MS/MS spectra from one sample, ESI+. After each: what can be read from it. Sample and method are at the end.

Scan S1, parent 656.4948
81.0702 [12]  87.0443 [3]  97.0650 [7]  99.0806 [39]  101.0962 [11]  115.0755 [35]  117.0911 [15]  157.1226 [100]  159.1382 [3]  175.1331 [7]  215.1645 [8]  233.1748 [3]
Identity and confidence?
Likely formula C33H66O11 ([M+NH4]+, ion C33H70NO11+). (p = 0.80). Elutes at 628 s.
Chance of each structure for C33H66O11 [M+NH4]+: 0.09 C=CCOCC(C)OCC(C)OCC(C)OCC(C)OCC(C)OCC(C)OCC(C)OCC(C)OCC(C)OCC(C)O (in silico); 0.06 C=CCOC(C)COC(C)COC(C)COC(C)COC(C)COC(C)COC(C)COC(C)COC(C)COC(C)CO (in silico); 0.05 C=CCOCCCOCCCOCCCOCCCOCCCOCCCOCCCOCCCOCCCOCC(C)O; 0.03 CCC(C)(C)C(=O)OCC(C)OCC(C)OCC(C)OCC(C)OCC(C)OCC(C)OCC(C)OCC(C)OCC(C)O; 0.77 none of these
Assigned peaks: 215.1645 = C12H23O3+; 175.1331 = C9H19O3+; 157.1226 = C9H17O2+; 117.0911 = C6H13O2+; 115.0755 = C6H11O2+; 101.0962 = C6H13O+; 99.0806 = C6H11O+; 97.0650 = C6H9O+; 81.0702 = C6H9+

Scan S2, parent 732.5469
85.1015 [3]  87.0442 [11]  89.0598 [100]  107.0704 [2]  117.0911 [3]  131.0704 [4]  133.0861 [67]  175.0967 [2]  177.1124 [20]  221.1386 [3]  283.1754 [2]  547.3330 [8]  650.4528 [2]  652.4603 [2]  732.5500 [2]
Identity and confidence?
Tentatively CCCCCCCCCCCCOCCOCCOCCOCCOCCOCCOCCOCCOCCOCCOCCOCCO or a related isomer (C36H74O13, [M+NH4]+). (p = 0.53). Elutes at 631 s.
Chance of each structure for C36H74O13 [M+NH4]+: 0.53 CCCCCCCCCCCCOCCOCCOCCOCCOCCOCCOCCOCCOCCOCCOCCOCCO; 0.47 none of these
Assigned peaks: 732.5500 = precursor; 547.3330 = C24H51O13+; 177.1124 = C8H17O4+; 131.0704 = C6H11O3+; 89.0598 = C4H9O2+; 87.0442 = C4H7O2+

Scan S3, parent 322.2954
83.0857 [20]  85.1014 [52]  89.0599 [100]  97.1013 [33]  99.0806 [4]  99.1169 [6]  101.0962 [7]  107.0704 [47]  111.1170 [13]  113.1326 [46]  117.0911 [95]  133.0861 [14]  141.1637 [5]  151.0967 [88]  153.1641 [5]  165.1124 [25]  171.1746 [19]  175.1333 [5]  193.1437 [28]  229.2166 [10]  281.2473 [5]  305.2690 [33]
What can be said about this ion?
Tentatively 2-[2-(2-undecoxyethoxy)ethoxy]ethanol, CCCCCCCCCCCOCCOCCOCCO or a related isomer (C17H36O4, [M+NH4]+). Likely class: Organooxygen compounds. (p = 0.51). Elutes at 638 s.
Chance of each structure for C17H36O4 [M+NH4]+: 0.22 2-[2-(2-undecoxyethoxy)ethoxy]ethanol, CCCCCCCCCCCOCCOCCOCCO; 0.04 2-[2-[2-(4-methyldecoxy)ethoxy]ethoxy]ethanol, CCCCCCC(C)CCCOCCOCCOCCO; 0.74 none of these
Assigned peaks: 305.2690 = C17H37O4+; 229.2166 = C14H29O2+; 193.1437 = C9H21O4+; 175.1333 = C9H19O3+; 171.1746 = C11H23O+; 165.1124 = C7H17O4+; 153.1641 = C11H21+; 151.0967 = C6H15O4+; 141.1637 = C10H21+; 117.0911 = C6H13O2+; 113.1326 = C8H17+; 111.1170 = C8H15+; 107.0704 = C4H11O3+; 101.0962 = C6H13O+; 99.1169 = C7H15+; 99.0806 = C6H11O+; 97.1013 = C7H13+; 85.1014 = C6H13+; 83.0857 = C6H11+

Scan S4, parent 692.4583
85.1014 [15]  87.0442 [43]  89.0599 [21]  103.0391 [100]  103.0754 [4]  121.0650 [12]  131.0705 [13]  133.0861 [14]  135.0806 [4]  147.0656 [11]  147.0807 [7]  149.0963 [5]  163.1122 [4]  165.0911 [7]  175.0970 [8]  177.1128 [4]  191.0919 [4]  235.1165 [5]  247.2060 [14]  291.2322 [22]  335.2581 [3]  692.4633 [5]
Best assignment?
Tentatively CCCCCCCCCc1ccc(OCCOCCOCCOCCOCCOCCOCCOCCOCCOCC(=O)O)cc1 or a related isomer (C35H62O12, [M+NH4]+). (p = 0.52). Elutes at 636 s.
Chance of each structure for C35H62O12 [M+NH4]+: 0.27 CCCCCCCCCc1ccc(OCCOCCOCCOCCOCCOCCOCCOCCOCCOCC(=O)O)cc1; 0.03 CCC(C)CCC(CC)c1ccc(OCCOCCOCCOCCOCCOCCOCCOCCOCCOCC(=O)O)cc1; 0.70 none of these
Assigned peaks: 692.4633 = precursor; 291.2322 = C19H31O2+; 247.2060 = C17H27O+; 175.0970 = C8H15O4+; 165.0911 = C10H13O2+; 149.0963 = C10H13O+; 147.0807 = C10H11O+; 147.0656 = C6H11O4+; 135.0806 = C9H11O+; 131.0705 = C6H11O3+; 121.0650 = C8H9O+; 103.0391 = C4H7O3+; 89.0599 = C4H9O2+; 87.0442 = C4H7O2+; 85.1014 = C6H13+

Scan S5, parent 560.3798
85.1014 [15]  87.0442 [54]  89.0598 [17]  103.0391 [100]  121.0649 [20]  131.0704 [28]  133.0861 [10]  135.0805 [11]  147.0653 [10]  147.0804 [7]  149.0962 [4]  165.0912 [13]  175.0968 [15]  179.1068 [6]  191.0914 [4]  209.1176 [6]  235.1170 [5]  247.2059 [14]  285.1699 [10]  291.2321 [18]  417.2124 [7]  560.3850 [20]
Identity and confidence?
Tentatively CCCCCCCCCc1ccc(OCCOCCOCCOCCOCCOCCOCC(=O)O)cc1 or a related isomer (C29H50O9, [M+NH4]+). (p = 0.52). Elutes at 638 s.
Chance of each structure for C29H50O9 [M+NH4]+: 0.36 CCCCCCCCCc1ccc(OCCOCCOCCOCCOCCOCCOCC(=O)O)cc1; 0.08 CCC(C)CCC(CC)c1ccc(OCCOCCOCCOCCOCCOCCOCC(=O)O)cc1; 0.56 none of these
Assigned peaks: 560.3850 = precursor; 417.2124 = C20H33O9+; 291.2321 = C19H31O2+; 285.1699 = C15H25O5+; 247.2059 = C17H27O+; 235.1170 = C10H19O6+; 209.1176 = C12H17O3+; 179.1068 = C11H15O2+; 175.0968 = C8H15O4+; 165.0912 = C10H13O2+; 149.0962 = C10H13O+; 147.0804 = C10H11O+; 147.0653 = C6H11O4+; 135.0805 = C9H11O+; 131.0704 = C6H11O3+; 121.0649 = C8H9O+; 103.0391 = C4H7O3+; 89.0598 = C4H9O2+; 87.0442 = C4H7O2+; 85.1014 = C6H13+

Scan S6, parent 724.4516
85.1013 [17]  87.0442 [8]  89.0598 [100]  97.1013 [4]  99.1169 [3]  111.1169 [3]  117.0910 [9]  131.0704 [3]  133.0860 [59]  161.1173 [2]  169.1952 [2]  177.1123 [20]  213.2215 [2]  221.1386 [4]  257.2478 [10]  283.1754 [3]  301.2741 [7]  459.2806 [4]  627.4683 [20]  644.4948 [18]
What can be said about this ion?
Tentatively CCCCCCCCCCCCOCCOCCOCCOCCOCCOCCOCCOCCOCCOCCOS(=O)(=O)O or a related isomer (C32H66O14S, [M+NH4]+). (p = 0.66). Elutes at 632 s.
Chance of each structure for C32H66O14S [M+NH4]+: 0.66 CCCCCCCCCCCCOCCOCCOCCOCCOCCOCCOCCOCCOCCOCCOS(=O)(=O)O; 0.34 none of these
Assigned peaks: 627.4683 = C32H67O11+; 301.2741 = C18H37O3+; 257.2478 = C16H33O2+; 221.1386 = C10H21O5+; 177.1123 = C8H17O4+; 117.0910 = C6H13O2+; 97.1013 = C7H13+; 89.0598 = C4H9O2+; 87.0442 = C4H7O2+; 85.1013 = C6H13+

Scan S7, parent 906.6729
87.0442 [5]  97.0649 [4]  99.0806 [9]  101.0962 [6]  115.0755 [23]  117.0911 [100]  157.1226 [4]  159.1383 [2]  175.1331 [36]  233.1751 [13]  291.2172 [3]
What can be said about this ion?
Likely CC(O)COC(C)COC(C)COC(C)COC(C)COC(C)COC(C)COC(C)COC(C)COC(C)COC(C)COC(C)COC(C)COC(C)COC(C)CO (C45H92O16, [M+NH4]+). Likely class: Organooxygen compounds. (p = 0.77). Elutes at 629 s.
Chance of each structure for C45H92O16 [M+NH4]+: 0.77 CC(O)COC(C)COC(C)COC(C)COC(C)COC(C)COC(C)COC(C)COC(C)COC(C)COC(C)COC(C)COC(C)COC(C)COC(C)CO; 0.23 none of these
Assigned peaks: 233.1751 = C12H25O4+; 175.1331 = C9H19O3+; 117.0911 = C6H13O2+; 115.0755 = C6H11O2+; 101.0962 = C6H13O+; 99.0806 = C6H11O+; 97.0649 = C6H9O+; 87.0442 = C4H7O2+

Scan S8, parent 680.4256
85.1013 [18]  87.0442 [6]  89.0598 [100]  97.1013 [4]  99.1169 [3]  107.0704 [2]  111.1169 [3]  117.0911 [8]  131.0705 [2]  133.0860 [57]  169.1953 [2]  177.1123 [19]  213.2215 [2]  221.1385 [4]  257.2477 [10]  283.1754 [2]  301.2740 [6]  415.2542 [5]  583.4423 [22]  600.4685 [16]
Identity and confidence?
Tentatively CCCCCCCCCCCCOCCOCCOCCOCCOCCOCCOCCOCCOCCOS(=O)(=O)O or a related isomer (C30H62O13S, [M+NH4]+). Likely class: Organic sulfuric acids and derivatives. (p = 0.54). Elutes at 630 s.
Chance of each structure for C30H62O13S [M+NH4]+: 0.54 CCCCCCCCCCCCOCCOCCOCCOCCOCCOCCOCCOCCOCCOS(=O)(=O)O; 0.46 none of these
Assigned peaks: 583.4423 = C30H63O10+; 415.2542 = C18H39O10+; 301.2740 = C18H37O3+; 257.2477 = C16H33O2+; 177.1123 = C8H17O4+; 117.0911 = C6H13O2+; 89.0598 = C4H9O2+; 87.0442 = C4H7O2+; 85.1013 = C6H13+

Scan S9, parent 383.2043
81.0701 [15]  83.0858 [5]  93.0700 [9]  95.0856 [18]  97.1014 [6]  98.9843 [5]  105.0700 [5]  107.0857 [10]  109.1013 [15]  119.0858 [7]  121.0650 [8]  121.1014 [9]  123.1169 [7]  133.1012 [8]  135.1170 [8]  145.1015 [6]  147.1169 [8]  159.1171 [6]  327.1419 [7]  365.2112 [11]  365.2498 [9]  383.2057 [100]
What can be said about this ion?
Tentatively Tributyl citrate, CCCCOC(=O)CC(O)(CC(=O)OCCCC)C(=O)OCCCC or a related isomer (C18H32O7, [M+Na]+). (p = 0.54). Elutes at 634 s.
Chance of each structure for C18H32O7 [M+Na]+: 0.36 Tributyl citrate, CCCCOC(=O)CC(O)(CC(=O)OCCCC)C(=O)OCCCC; 0.04 tris(2-methylpropyl) 2-hydroxypropane-1,2,3-tricarboxylate, CC(C)COC(=O)CC(O)(CC(=O)OCC(C)C)C(=O)OCC(C)C; 0.60 none of these
Assigned peaks: 383.2057 = precursor; 327.1419 = C14H24NaO7+; 159.1171 = C12H15+; 147.1169 = C11H15+; 145.1015 = C11H13+; 135.1170 = C10H15+; 123.1169 = C9H15+; 121.1014 = C9H13+; 121.0650 = C8H9O+; 119.0858 = C9H11+; 109.1013 = C8H13+; 107.0857 = C8H11+; 105.0700 = C8H9+; 97.1014 = C7H13+; 95.0856 = C7H11+; 93.0700 = C7H9+; 83.0858 = C6H11+; 81.0701 = C6H9+

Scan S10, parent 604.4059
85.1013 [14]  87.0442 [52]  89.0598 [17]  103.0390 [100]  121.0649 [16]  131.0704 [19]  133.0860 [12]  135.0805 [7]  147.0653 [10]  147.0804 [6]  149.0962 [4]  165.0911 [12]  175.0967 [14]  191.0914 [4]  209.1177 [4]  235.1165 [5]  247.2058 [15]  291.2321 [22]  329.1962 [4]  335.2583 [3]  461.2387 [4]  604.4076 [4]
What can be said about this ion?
Tentatively CCCCCCCCCc1ccc(OCCOCCOCCOCCOCCOCCOCCOCC(=O)O)cc1 or a related isomer (C31H54O10, [M+NH4]+). (p = 0.53). Elutes at 637 s.
Chance of each structure for C31H54O10 [M+NH4]+: 0.39 CCCCCCCCCc1ccc(OCCOCCOCCOCCOCCOCCOCCOCC(=O)O)cc1; 0.05 CCC(C)CCC(CC)c1ccc(OCCOCCOCCOCCOCCOCCOCCOCC(=O)O)cc1; 0.03 CCCCCCC(C)(C)c1ccc(OCCOCCOCCOCCOCCOCCOCCOCC(=O)O)cc1 (in silico); 0.53 none of these
Assigned peaks: 604.4076 = precursor; 291.2321 = C19H31O2+; 247.2058 = C17H27O+; 209.1177 = C12H17O3+; 191.0914 = C8H15O5+; 175.0967 = C8H15O4+; 165.0911 = C10H13O2+; 149.0962 = C10H13O+; 147.0804 = C10H11O+; 147.0653 = C6H11O4+; 135.0805 = C9H11O+; 131.0704 = C6H11O3+; 121.0649 = C8H9O+; 103.0390 = C4H7O3+; 89.0598 = C4H9O2+; 87.0442 = C4H7O2+; 85.1013 = C6H13+

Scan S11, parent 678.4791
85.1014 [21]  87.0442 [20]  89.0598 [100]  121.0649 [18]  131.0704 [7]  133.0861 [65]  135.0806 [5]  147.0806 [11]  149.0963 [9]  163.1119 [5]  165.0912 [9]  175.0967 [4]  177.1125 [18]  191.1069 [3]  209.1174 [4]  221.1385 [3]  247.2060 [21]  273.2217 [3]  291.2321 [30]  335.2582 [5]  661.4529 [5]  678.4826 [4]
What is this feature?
Tentatively CCCCCCCCCc1ccc(OCCOCCOCCOCCOCCOCCOCCOCCOCCOCCO)cc1 or a related isomer (C35H64O11, [M+NH4]+). (p = 0.52). Elutes at 638 s.
Chance of each structure for C35H64O11 [M+NH4]+: 0.18 CCCCCCCCCc1ccc(OCCOCCOCCOCCOCCOCCOCCOCCOCCOCCO)cc1; 0.14 CCCCCCC(C)(C)c1ccc(OCCOCCOCCOCCOCCOCCOCCOCCOCCOCCO)cc1; 0.06 CC(C)CC(C)CC(C)c1ccc(OCCOCCOCCOCCOCCOCCOCCOCCOCCOCCO)cc1; 0.62 none of these
Assigned peaks: 678.4826 = precursor; 661.4529 = C35H65O11+; 335.2582 = C21H35O3+; 291.2321 = C19H31O2+; 247.2060 = C17H27O+; 177.1125 = C8H17O4+; 175.0967 = C8H15O4+; 165.0912 = C10H13O2+; 163.1119 = C11H15O+; 149.0963 = C10H13O+; 147.0806 = C10H11O+; 135.0806 = C9H11O+; 131.0704 = C6H11O3+; 121.0649 = C8H9O+; 89.0598 = C4H9O2+; 87.0442 = C4H7O2+; 85.1014 = C6H13+

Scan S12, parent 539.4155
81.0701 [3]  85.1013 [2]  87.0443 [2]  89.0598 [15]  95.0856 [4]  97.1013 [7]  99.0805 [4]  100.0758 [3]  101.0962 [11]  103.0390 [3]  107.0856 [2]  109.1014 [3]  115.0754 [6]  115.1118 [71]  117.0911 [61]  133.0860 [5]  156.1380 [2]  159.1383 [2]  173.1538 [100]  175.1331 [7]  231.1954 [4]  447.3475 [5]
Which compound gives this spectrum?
Best ion formula, uncertain: C28H59O9+. (p = 0.65). Elutes at 632 s.
Chance of each structure for C28H58O9 [M+H]+: 0.10 CCCCOCC(C)OCC(C)OCC(C)OCC(C)OCC(C)OCC(C)OCC(C)OCC(C)O; 0.90 none of these
Assigned peaks: 175.1331 = C9H19O3+; 173.1538 = C10H21O2+; 117.0911 = C6H13O2+; 115.1118 = C7H15O+; 115.0754 = C6H11O2+; 101.0962 = C6H13O+; 97.1013 = C7H13+; 95.0856 = C7H11+; 89.0598 = C4H9O2+

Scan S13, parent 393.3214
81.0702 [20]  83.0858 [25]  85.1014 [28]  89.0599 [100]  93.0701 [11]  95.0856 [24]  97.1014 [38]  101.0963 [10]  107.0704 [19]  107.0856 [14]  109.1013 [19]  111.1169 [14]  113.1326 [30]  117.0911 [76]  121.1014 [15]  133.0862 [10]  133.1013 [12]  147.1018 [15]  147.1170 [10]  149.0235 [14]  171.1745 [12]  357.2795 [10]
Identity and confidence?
Likely formula C21H44O6 ([M+H]+, ion C21H45O6+). (p = 0.82). Elutes at 634 s.
Assigned peaks: 171.1745 = C11H23O+; 147.1170 = C11H15+; 147.1018 = C7H15O3+; 121.1014 = C9H13+; 117.0911 = C6H13O2+; 113.1326 = C8H17+; 111.1169 = C8H15+; 109.1013 = C8H13+; 107.0856 = C8H11+; 107.0704 = C4H11O3+; 101.0963 = C6H13O+; 97.1014 = C7H13+; 95.0856 = C7H11+; 93.0701 = C7H9+; 85.1014 = C6H13+; 83.0858 = C6H11+; 81.0702 = C6H9+

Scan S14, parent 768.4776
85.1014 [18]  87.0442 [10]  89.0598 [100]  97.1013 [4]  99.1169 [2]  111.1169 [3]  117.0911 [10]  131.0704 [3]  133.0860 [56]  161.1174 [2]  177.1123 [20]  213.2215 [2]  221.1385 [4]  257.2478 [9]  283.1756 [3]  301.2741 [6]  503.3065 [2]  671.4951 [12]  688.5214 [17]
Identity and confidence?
Tentatively CCCCCCCCCCCCOCCOCCOCCOCCOCCOCCOCCOCCOCCOCCOCCOS(=O)(=O)O or a related isomer (C34H70O15S, [M+NH4]+). (p = 0.51). Elutes at 634 s.
Chance of each structure for C34H70O15S [M+NH4]+: 0.47 CCCCCCCCCCCCOCCOCCOCCOCCOCCOCCOCCOCCOCCOCCOCCOS(=O)(=O)O; 0.53 none of these
Assigned peaks: 671.4951 = C34H71O12+; 301.2741 = C18H37O3+; 257.2478 = C16H33O2+; 177.1123 = C8H17O4+; 117.0911 = C6H13O2+; 97.1013 = C7H13+; 89.0598 = C4H9O2+; 87.0442 = C4H7O2+; 85.1014 = C6H13+

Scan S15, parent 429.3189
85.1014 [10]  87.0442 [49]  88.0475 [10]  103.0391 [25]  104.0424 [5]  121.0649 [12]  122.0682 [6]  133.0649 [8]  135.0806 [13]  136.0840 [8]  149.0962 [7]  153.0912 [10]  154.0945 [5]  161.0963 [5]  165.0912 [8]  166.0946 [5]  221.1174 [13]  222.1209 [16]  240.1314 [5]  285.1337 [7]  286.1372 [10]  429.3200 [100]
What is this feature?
Likely Laureth-5, CCCCCCCCCCCCOCCOCCOCCOCCOCCO or a close isomer (C22H46O6, [M+Na]+). This ion alone may not settle the call. (p = 0.81). Elutes at 639 s.
Assigned peaks: 429.3200 = precursor; 165.0912 = C10H13O2+; 161.0963 = C11H13O+; 153.0912 = C9H13O2+; 149.0962 = C10H13O+; 135.0806 = C9H11O+; 133.0649 = C9H9O+; 121.0649 = C8H9O+; 103.0391 = C4H7O3+; 87.0442 = C4H7O2+; 85.1014 = C6H13+

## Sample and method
Source given for the study: environmental samples
Instrument: Q Exactive
Material: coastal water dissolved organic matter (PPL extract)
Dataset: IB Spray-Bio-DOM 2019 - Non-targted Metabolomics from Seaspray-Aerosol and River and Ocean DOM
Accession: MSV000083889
